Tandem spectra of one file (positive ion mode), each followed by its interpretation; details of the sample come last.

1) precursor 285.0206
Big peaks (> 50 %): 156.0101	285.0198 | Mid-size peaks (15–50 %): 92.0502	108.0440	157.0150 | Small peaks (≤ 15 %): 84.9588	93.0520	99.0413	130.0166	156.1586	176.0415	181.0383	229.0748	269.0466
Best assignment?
Likely Sulfachloropyridazine, Nc1ccc(S(=O)(=O)Nc2ccc(Cl)nn2)cc1 or a close isomer (C10H9ClN4O2S, [M+H]+). A better scan would help confirm this. Estimated probability 0.82. Retention time: 2.8 min.
Chance of each structure for C10H9ClN4O2S [M+H]+: Sulfaclozine, Nc1ccc(S(=O)(=O)Nc2cncc(Cl)n2)cc1 0.30; Sulfachloropyridazine, Nc1ccc(S(=O)(=O)Nc2ccc(Cl)nn2)cc1 0.23; sulfachlorpyrazine, Nc1ccc(S(=O)(=O)Nc2cnc(Cl)cn2)cc1 0.03; something else 0.44
Assigned peaks: m/z 285.0198 C10H10ClN4O2S+ (precursor); m/z 156.0101 C6H6NO2S+; m/z 130.0166 C4H5ClN3+; m/z 108.0440 C6H6NO+; m/z 92.0502 C6H6N+

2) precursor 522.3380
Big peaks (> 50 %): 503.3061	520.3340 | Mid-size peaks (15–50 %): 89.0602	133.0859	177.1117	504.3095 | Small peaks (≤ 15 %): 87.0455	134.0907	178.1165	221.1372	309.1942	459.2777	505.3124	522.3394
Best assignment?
By mass alone: 133.0859 C6H13O3+, 89.0602 C4H9O2+. Possible markers: 133.0859 (polyethylene glycol unit), 89.0602 (polyethylene glycol unit). Formula: undetermined. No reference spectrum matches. Retention time: 2.8 min.

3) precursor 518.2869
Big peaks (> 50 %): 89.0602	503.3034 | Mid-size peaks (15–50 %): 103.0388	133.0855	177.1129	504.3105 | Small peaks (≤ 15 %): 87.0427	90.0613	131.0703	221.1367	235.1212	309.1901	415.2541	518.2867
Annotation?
By mass alone: 131.0703 C6H11O3+, 103.0388 C4H7O3+, 89.0602 C4H9O2+. Possible markers: 89.0602 (polyethylene glycol unit). Formula: undetermined. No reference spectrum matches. Retention time: 2.8 min.

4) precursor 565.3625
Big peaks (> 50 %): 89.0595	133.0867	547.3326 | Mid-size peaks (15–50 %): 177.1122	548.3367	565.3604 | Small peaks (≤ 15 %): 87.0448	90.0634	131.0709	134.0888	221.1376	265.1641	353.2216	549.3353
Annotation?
By mass alone: 89.0595 C4H9O2+, 87.0448 C4H7O2+. Possible markers: 89.0595 (polyethylene glycol unit). Formula: undetermined. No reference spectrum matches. Retention time: 2.9 min.

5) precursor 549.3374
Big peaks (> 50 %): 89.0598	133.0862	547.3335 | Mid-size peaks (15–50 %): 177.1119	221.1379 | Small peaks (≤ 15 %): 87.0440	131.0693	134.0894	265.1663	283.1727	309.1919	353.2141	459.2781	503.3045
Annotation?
By mass alone: 133.0862 C6H13O3+, 89.0598 C4H9O2+, 87.0440 C4H7O2+. Possible markers: 133.0862 (polyethylene glycol unit), 89.0598 (polyethylene glycol unit). Formula: undetermined. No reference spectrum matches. Retention time: 2.9 min.

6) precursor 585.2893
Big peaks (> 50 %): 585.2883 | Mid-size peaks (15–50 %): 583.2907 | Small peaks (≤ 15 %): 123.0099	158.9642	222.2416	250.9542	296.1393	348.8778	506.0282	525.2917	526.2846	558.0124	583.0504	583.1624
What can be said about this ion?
Best ion formula, uncertain: C24H50KO13+. A better scan would help confirm this. Retention time: 2.9 min.

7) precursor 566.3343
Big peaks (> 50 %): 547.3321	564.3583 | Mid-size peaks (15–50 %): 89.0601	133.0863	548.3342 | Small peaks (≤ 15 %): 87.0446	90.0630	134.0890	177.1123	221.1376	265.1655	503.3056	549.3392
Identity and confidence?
By mass alone: 133.0863 C6H13O3+, 89.0601 C4H9O2+. Possible markers: 133.0863 (polyethylene glycol unit), 89.0601 (polyethylene glycol unit). Formula: undetermined. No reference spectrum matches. Retention time: 2.9 min.

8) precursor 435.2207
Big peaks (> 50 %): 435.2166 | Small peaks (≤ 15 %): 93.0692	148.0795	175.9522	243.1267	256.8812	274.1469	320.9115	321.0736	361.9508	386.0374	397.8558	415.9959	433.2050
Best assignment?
Best ion formula, uncertain: C18H36NaO10+. This ion alone may not settle the call. Retention time: 2.9 min.

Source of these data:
Organism or sample type: Homo sapiens
MS platform: maXis
Study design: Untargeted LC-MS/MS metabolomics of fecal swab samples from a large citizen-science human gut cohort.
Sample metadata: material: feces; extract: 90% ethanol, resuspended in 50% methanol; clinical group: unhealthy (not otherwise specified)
Study: AmericanGut3K dataset
